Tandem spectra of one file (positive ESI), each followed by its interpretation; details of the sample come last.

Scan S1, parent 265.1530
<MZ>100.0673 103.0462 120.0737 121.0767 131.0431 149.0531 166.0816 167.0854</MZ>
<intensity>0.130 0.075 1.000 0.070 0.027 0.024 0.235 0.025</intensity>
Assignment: Tentative composition C14H21N2O3+. Much of the strong signal is not assigned to this ion. It comes off at 1.6 min.

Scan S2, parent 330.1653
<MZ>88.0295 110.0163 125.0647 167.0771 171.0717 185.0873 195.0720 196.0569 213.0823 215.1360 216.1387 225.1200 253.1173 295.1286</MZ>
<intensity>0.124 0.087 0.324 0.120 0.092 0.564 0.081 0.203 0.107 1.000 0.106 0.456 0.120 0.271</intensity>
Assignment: Tentative composition C14H24N3O6+. This scan alone may not settle the call. It comes off at 1.7 min.

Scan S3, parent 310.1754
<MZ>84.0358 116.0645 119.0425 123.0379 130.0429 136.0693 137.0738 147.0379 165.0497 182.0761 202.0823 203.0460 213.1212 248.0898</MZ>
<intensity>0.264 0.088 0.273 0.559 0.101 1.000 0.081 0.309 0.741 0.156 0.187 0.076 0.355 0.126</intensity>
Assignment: Tentative composition C15H24N3O4+. This scan alone may not settle the call. Much of the strong signal is not assigned to this ion. It comes off at 1.7 min.

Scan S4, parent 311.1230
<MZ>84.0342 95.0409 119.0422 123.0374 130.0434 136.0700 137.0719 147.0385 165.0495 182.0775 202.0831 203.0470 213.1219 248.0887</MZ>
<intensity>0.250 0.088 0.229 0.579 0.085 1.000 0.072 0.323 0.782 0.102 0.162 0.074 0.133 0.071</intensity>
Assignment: Tentative composition C14H19N2O6+. This scan alone may not settle the call. Much of the strong signal is not assigned to this ion. It comes off at 1.8 min.

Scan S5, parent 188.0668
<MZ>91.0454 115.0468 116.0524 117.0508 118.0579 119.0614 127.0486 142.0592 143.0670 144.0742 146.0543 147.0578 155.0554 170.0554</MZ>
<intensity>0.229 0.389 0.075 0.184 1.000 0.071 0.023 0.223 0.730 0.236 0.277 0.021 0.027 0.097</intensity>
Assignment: Tentative composition C6H10N3O4+. May be an in-source fragment. Much of the strong signal is not assigned to this ion. It comes off at 2.8 min.

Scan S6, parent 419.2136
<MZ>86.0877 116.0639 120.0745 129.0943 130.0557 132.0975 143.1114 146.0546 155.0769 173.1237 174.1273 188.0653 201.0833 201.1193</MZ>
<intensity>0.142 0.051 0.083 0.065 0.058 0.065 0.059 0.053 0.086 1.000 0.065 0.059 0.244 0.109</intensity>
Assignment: Composition C17H31N4O8+; not identified further. This scan alone may not settle the call. It comes off at 3.0 min.

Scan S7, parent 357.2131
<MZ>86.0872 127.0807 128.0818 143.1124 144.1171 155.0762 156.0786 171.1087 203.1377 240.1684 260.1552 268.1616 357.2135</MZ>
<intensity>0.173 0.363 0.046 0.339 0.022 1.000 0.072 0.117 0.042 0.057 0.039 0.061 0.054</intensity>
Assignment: Composition C16H29N4O5+; not identified further. This scan alone may not settle the call. It comes off at 3.1 min.

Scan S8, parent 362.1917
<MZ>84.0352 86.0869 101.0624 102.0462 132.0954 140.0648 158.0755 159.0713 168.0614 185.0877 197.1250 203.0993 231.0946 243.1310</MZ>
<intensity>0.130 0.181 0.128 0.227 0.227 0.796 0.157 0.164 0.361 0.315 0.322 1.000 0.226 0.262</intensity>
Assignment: Composition C15H28N3O7+; not identified further. This scan alone may not settle the call. Much of the strong signal is not assigned to this ion. It comes off at 3.2 min.

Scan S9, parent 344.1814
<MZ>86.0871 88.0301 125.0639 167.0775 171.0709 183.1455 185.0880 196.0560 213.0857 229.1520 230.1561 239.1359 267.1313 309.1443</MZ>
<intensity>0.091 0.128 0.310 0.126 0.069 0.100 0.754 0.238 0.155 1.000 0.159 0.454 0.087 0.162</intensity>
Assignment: Composition C15H26N3O6+; not identified further. This scan alone may not settle the call. It comes off at 3.2 min.

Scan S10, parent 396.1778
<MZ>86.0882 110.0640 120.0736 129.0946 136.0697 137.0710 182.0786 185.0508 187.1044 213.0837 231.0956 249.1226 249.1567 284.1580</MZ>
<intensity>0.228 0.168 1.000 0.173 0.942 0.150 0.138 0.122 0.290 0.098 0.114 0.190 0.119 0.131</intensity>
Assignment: Tentative composition C18H26N3O7+. This scan alone may not settle the call. Much of the strong signal is not assigned to this ion. It comes off at 3.2 min.

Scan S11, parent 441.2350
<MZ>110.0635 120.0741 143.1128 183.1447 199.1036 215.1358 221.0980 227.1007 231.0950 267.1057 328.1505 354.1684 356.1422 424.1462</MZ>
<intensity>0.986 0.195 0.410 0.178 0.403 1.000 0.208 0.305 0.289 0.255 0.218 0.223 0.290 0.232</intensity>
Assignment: Composition C20H33N4O7+; not identified further. This scan alone may not settle the call. It comes off at 3.3 min.

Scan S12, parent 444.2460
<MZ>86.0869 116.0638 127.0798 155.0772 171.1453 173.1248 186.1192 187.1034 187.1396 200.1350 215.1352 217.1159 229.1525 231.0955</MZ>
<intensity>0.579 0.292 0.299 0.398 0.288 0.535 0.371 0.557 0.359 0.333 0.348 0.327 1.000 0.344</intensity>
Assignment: Tentative composition C19H34N5O7+. The call may need more than this one scan. It comes off at 3.3 min.

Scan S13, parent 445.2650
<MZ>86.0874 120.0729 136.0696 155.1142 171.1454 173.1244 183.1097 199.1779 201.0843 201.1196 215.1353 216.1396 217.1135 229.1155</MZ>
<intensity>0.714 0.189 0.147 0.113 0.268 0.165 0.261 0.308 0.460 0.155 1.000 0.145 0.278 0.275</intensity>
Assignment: Composition C20H37N4O7+; not identified further. This scan alone may not settle the call. Much of the strong signal is not assigned to this ion. It comes off at 3.6 min.

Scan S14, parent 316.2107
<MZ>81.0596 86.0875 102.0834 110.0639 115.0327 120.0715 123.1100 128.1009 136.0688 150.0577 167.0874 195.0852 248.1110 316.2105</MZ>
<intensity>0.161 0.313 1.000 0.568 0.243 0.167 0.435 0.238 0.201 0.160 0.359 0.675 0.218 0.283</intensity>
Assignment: Tentative composition C16H30NO5+. This scan alone may not settle the call. Much of the strong signal is not assigned to this ion. It comes off at 3.6 min.

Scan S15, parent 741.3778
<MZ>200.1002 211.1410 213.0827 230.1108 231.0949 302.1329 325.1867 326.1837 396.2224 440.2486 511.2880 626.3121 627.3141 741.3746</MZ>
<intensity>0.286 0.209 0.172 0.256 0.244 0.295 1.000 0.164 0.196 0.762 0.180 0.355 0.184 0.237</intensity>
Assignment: Tentative composition C32H53N8O12+. Confidence 0.70. It comes off at 3.6 min.
Annotated peaks: m/z 213.0827 C4H13N4O6+; m/z 396.2224 C17H34NO9+; m/z 626.3121 C27H44N7O10+; m/z 741.3746 precursor

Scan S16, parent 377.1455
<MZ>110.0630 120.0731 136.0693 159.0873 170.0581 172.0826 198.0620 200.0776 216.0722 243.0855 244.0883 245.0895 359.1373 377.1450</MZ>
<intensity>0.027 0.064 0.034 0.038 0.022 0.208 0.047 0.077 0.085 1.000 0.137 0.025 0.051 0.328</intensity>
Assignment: [M+H]+ of C17H20N4O6; best candidate, uncertain: Riboflavin, Cc1cc2nc3c(=O)[nH]c(=O)nc-3n(CC(O)C(O)C(O)CO)c2cc1C. This scan alone may not settle the call. Confidence 0.57. It comes off at 3.7 min.
Candidates for C17H20N4O6 [M+H]+, with the chance of each: Riboflavin, Cc1cc2nc3c(=O)[nH]c(=O)nc-3n(CC(O)C(O)C(O)CO)c2cc1C, p=0.57; Cc1cc2nc3[nH]c(=O)n(CC(O)C(O)C(O)CO)c(=O)c3nc2cc1C, p=0.08; Cc1cc2nc(-c3nnco3)c(=O)n(CC(O)C(O)C(O)CO)c2cc1C, p=0.07; Cc1cccc2c1nc1c(=O)n(C)c(=O)nc-1n2CC(O)C(O)C(O)CO, p=0.06; something else, p=0.22
Annotated peaks: m/z 243.0855 C11H15O6+; m/z 377.1450 precursor

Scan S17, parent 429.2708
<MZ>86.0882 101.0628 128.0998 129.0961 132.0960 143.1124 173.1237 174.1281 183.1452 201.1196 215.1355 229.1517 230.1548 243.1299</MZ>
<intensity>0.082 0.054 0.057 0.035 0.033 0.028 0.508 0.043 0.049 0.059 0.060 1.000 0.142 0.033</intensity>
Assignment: Tentative composition C20H37N4O6+. Much of the strong signal is not assigned to this ion. It comes off at 3.8 min.

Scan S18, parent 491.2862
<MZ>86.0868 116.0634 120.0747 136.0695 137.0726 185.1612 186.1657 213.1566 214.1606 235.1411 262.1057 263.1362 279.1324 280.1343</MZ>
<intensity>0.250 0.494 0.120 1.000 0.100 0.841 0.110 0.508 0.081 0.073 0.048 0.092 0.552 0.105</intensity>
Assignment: Composition C25H39N4O6+; not identified further. This scan alone may not settle the call. Much of the strong signal is not assigned to this ion. It comes off at 3.8 min.

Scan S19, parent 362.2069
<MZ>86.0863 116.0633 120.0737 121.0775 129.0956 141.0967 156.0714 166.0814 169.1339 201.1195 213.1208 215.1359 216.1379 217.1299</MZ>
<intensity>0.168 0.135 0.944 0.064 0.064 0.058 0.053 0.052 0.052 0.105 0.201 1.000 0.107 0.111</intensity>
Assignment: Composition C19H28N3O4+; not identified further. This scan alone may not settle the call. Much of the strong signal is not assigned to this ion. It comes off at 3.9 min.

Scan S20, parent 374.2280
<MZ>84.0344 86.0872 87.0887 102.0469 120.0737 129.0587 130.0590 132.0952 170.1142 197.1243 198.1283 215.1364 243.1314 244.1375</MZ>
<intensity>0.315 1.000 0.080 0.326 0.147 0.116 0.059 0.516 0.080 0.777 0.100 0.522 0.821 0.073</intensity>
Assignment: Composition C17H32N3O6+; not identified further. This scan alone may not settle the call. Much of the strong signal is not assigned to this ion. It comes off at 3.9 min.

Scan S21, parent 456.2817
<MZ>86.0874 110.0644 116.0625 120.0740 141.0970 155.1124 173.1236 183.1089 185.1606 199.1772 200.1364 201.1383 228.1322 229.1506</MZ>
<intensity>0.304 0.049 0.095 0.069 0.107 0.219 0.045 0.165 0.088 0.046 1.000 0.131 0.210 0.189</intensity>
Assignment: Composition C21H38N5O6+; not identified further. This scan alone may not settle the call. Much of the strong signal is not assigned to this ion. It comes off at 3.9 min.

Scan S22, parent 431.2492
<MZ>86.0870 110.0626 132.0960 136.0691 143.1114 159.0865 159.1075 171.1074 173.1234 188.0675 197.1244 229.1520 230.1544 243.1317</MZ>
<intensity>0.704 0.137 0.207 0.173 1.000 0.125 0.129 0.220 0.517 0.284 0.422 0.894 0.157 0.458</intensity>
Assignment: Tentative composition C19H35N4O7+. This scan alone may not settle the call. Much of the strong signal is not assigned to this ion. It comes off at 4.0 min.

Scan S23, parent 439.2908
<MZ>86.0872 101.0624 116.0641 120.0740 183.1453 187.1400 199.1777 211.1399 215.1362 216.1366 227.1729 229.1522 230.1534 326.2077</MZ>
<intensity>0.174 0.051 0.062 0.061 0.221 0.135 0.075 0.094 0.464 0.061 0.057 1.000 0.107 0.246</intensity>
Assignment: Tentative composition C22H39N4O5+. Much of the strong signal is not assigned to this ion. It comes off at 4.0 min.

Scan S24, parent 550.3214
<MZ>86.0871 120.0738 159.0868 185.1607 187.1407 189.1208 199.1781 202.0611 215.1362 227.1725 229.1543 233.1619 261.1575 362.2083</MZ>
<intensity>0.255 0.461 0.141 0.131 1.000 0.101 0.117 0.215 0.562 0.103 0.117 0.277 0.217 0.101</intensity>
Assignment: Composition C27H44N5O7+; not identified further. This scan alone may not settle the call. It comes off at 4.2 min.

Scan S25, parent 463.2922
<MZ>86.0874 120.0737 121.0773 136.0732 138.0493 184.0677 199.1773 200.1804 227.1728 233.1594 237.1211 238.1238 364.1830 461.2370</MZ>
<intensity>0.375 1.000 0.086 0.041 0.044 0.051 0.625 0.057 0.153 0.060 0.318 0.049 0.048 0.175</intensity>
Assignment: Tentative composition C24H39N4O5+. This scan alone may not settle the call. Much of the strong signal is not assigned to this ion. It comes off at 4.2 min.

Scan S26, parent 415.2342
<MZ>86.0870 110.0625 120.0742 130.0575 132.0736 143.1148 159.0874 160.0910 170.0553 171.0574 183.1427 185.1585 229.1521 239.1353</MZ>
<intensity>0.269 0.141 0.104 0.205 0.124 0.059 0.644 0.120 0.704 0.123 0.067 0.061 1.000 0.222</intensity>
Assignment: C22H31N4O4+; most likely C22H30N4O4 as [M+H]+. No structure assigned. Much of the strong signal is not assigned to this ion. It comes off at 4.2 min.

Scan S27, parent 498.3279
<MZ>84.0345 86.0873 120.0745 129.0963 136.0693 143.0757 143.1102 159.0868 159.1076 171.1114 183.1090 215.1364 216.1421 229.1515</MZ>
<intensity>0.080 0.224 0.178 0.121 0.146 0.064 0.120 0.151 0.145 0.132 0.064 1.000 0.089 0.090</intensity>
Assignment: Tentative composition C24H44N5O6+. This scan alone may not settle the call. It comes off at 4.3 min.

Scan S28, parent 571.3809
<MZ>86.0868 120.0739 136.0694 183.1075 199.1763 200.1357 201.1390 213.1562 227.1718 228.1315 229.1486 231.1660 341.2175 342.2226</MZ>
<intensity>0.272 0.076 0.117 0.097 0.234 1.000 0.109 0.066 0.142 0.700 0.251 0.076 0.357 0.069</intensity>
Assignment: Tentative composition C27H51N6O7+. Much of the strong signal is not assigned to this ion. It comes off at 4.3 min.

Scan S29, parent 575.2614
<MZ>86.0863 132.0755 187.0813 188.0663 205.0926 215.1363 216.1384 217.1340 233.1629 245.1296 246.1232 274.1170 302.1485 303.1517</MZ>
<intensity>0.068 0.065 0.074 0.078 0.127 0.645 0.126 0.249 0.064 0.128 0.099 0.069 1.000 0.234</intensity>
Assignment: C30H35N6O6+; most likely C30H34N6O6 as [M+H]+. No structure assigned. Likely class: Polypeptides. Confidence 0.90. It comes off at 4.4 min.
Candidates for C30H34N6O6 [M+H]+, with the chance of each: NC(CO)C(=O)NC(Cc1c[nH]c2ccccc12)C(=O)N1CCCC1C(=O)NC(Cc1c[nH]c2ccccc12)C(=O)O (in silico), p=0.18; NC(Cc1c[nH]c2ccccc12)C(=O)NC(CO)C(=O)N1CCCC1C(=O)NC(Cc1c[nH]c2ccccc12)C(=O)O (in silico), p=0.05; something else, p=0.77
Annotated peaks: m/z 188.0663 C6H10N3O4+; m/z 205.0926 C6H13N4O4+; m/z 217.1340 C13H17N2O+; m/z 246.1232 C13H16N3O2+

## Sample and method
Organism or sample type: Kyphosus vaigiensis
MS platform: maXis
Preparation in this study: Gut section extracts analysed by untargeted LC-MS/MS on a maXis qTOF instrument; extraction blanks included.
This injection: setting: farmed; treatment: Gracilaria diet; material: gut (foregut or midgut)
Data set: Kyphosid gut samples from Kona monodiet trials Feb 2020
